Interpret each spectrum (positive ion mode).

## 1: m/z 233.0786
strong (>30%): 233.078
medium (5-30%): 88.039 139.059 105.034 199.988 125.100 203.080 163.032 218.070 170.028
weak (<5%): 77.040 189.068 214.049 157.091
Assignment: Ion formula probably C11H14NaO4+. A better scan would help confirm this. Retention 31 s.

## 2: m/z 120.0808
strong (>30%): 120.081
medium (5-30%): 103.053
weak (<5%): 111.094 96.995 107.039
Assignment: Ion formula probably C8H10N+. Retention 32 s.

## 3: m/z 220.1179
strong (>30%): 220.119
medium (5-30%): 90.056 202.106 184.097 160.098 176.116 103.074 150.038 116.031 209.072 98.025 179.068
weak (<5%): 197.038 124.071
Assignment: Composition C9H18NO5+; not identified further. Retention 34 s.

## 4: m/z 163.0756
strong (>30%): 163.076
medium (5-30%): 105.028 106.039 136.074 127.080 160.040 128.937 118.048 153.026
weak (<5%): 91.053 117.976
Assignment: Composition C10H11O2+; not identified further. A better scan would help confirm this. Retention 35 s.

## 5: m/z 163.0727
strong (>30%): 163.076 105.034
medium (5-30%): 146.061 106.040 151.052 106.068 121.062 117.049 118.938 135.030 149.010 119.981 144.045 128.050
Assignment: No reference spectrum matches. No formula scored well. Precursor loses C2H2O to 121.062. Retention 41 s.

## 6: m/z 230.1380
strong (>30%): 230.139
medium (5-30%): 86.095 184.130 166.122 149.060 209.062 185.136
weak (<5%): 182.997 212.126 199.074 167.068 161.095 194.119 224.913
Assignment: Ion formula probably C11H20NO4+. Retention 43 s.

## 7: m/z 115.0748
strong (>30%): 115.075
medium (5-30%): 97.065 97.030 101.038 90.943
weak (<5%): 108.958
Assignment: Composition C6H11O2+; not identified further. A better scan would help confirm this. Retention 48 s.

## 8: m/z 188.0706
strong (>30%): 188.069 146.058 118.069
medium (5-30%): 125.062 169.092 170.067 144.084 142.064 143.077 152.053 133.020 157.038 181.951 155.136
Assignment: Composition C11H10NO2+; not identified further. Retention 51 s.

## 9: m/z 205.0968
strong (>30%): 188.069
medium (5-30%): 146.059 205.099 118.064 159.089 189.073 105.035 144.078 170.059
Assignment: Likely Tryptophan, NC(Cc1c[nH]c2ccccc12)C(=O)O (C11H12N2O2, [M+H]+). Class: Indoles and derivatives. A better scan would help confirm this. Estimated probability 0.87. Retention 53 s.
Assigned peaks: 118.064 = C8H8N+ (loss of C3H5NO2); 188.069 = C11H10NO2+ (loss of NH3); 205.099 = C11H13N2O2+ (precursor)
Ranked candidates for C11H12N2O2 [M+H]+: Tryptophan, NC(Cc1c[nH]c2ccccc12)C(=O)O 0.87; not listed 0.13

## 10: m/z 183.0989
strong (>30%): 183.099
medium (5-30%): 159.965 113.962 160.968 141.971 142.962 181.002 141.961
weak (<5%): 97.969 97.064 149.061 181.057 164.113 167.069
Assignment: Reads as inorganic or metal-containing ion. A better scan would help confirm this. Estimated probability 0.78. Retention 53 s.

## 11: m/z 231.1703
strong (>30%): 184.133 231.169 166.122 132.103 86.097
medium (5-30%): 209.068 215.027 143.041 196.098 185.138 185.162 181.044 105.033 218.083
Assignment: Likely formula C11H22N2O3 ([M+H]+, ion C11H23N2O3+). Retention 54 s.

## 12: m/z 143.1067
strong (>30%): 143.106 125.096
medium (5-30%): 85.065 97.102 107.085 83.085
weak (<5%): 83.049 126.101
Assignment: Likely formula C8H14O2 ([M+H]+, ion C8H15O2+). Estimated probability 0.78. Retention 56 s.
Assigned peaks: 83.049 = C5H7O+ (loss of C3H8O); 83.085 = C6H11+ (loss of C2H4O2); 85.065 = C5H9O+ (loss of C3H6O); 97.102 = C7H13+ (loss of CH2O2); 107.085 = C8H11+ (loss of 2 H2O); 125.096 = C8H13O+ (loss of H2O); 143.106 = C8H15O2+ (precursor)

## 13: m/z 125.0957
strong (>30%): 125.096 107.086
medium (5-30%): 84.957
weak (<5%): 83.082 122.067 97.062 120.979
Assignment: Composition C8H13O+; not identified further. A better scan would help confirm this. Estimated probability 0.97. Retention 57 s.
Assigned peaks: 107.086 = C8H11+ (loss of H2O); 125.096 = C8H13O+ (precursor)

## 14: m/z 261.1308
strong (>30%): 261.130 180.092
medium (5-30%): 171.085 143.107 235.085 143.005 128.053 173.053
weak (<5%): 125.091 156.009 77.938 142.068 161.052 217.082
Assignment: Ion formula probably C10H22NaO6+. This ion alone may not settle the call. Retention 58 s.

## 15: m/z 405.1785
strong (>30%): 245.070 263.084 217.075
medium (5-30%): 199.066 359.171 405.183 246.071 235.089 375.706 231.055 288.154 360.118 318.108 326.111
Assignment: Ion formula probably C22H26N2NaO4+. A better scan would help confirm this. Retention 59 s.

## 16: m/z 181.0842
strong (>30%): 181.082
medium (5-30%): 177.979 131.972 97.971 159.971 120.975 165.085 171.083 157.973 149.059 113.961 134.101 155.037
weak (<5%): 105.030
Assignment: Reads as inorganic or metal-containing ion. A better scan would help confirm this. Estimated probability 0.73. Retention 63 s.

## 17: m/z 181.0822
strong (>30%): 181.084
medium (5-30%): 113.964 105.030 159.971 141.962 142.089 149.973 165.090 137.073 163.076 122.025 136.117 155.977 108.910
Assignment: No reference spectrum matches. No formula scored well. Retention 66 s.

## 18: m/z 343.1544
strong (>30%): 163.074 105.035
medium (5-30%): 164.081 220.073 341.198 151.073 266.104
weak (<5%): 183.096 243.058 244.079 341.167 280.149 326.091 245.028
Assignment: [M+H]+ of C20H22O5; best candidate, uncertain: Di(propylene glycol) dibenzoate, CC(COCC(C)OC(=O)c1ccccc1)OC(=O)c1ccccc1. Retention 69 s.

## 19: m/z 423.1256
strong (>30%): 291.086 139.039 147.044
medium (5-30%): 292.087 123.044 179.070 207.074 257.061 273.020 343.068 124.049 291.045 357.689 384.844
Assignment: Ion formula probably C18H24NaO10+. Estimated probability 0.55. Retention 78 s.
Assigned peaks: 123.044 = C7H7O2+; 139.039 = C7H7O3+; 147.044 = C9H7O2+; 179.070 = C10H11O3+; 291.086 = C15H15O6+

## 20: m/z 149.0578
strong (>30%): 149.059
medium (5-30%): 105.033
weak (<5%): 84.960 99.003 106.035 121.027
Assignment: Ion formula probably C7H10NaO2+. A better scan would help confirm this. Retention 86 s.

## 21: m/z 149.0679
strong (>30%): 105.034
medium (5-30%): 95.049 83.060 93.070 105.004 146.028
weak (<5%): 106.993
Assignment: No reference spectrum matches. No formula scored well. Small ions: 95.049 C6H7O+, 83.060 C4H7N2+. Retention 87 s.

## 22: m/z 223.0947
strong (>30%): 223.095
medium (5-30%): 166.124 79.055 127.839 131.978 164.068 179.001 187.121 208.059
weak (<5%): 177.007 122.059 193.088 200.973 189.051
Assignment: Ion formula probably C10H16NaO4+. A better scan would help confirm this. Retention 91 s.

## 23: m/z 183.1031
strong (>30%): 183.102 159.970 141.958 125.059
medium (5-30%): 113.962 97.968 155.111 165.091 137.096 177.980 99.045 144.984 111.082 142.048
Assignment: Reads as inorganic or metal-containing ion. A better scan would help confirm this. Estimated probability 0.78. Retention 93 s.

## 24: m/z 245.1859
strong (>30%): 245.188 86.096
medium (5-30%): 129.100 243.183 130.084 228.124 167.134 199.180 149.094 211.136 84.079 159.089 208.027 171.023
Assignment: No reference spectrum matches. No formula scored well. Precursor loses CH2O2 to 199.180. Small ions: 86.096 C5H12N+. Possible markers: 86.096 (leucine or isoleucine immonium). Retention 100 s.

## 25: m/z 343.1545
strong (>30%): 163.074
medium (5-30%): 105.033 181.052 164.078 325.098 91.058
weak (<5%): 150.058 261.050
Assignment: [M+H]+ of C20H22O5; a weak lead is Di(propylene glycol) dibenzoate, CC(COCC(C)OC(=O)c1ccccc1)OC(=O)c1ccccc1 or something close to it. A better scan would help confirm this. Estimated probability 0.69. Retention 104 s.
Assigned peaks: 105.033 = C7H5O+; 163.074 = C10H11O2+
Ranked candidates for C20H22O5 [M+H]+: Di(propylene glycol) dibenzoate, CC(COCC(C)OC(=O)c1ccccc1)OC(=O)c1ccccc1 0.45; 2-(2-benzoyloxypropoxy)propyl benzoate, CC(COC(=O)c1ccccc1)OCC(C)OC(=O)c1ccccc1 0.08; 3-(3-benzoyloxypropoxy)propyl benzoate, O=C(OCCCOCCCOC(=O)c1ccccc1)c1ccccc1 0.07; not listed 0.40

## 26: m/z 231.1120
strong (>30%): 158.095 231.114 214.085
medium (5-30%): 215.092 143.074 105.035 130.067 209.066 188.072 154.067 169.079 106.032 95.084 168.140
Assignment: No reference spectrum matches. No formula scored well. Precursor loses NH3 to 214.085. Retention 105 s.

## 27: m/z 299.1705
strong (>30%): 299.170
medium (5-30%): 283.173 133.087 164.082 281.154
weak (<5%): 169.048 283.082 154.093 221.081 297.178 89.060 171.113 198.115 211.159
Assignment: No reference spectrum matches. No formula scored well. Small ions: 171.113 C8H15N2O2+, 89.060 C4H9O2+. Retention 109 s.

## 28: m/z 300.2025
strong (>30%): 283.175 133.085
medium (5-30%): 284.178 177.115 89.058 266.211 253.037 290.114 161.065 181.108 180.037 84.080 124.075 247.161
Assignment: [M+NH4]+ of C12H26O7; best candidate, uncertain: Hexaethylene glycol, OCCOCCOCCOCCOCCOCCO. A better scan would help confirm this. Estimated probability 0.54. Retention 110 s.
Assigned peaks: 133.085 = C6H13O3+; 283.175 = C12H27O7+ (loss of NH3)
Ranked candidates for C12H26O7 [M+NH4]+: Hexaethylene glycol, OCCOCCOCCOCCOCCOCCO 0.54; not listed 0.46

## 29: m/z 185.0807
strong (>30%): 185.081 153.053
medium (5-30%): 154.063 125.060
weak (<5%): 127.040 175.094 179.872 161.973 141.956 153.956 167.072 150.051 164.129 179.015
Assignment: Likely formula C9H12O4 ([M+H]+, ion C9H13O4+). Retention 113 s.

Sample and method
Species: Homo sapiens
Instrument: maXis
Material: feces
Title: Danone fermentation study
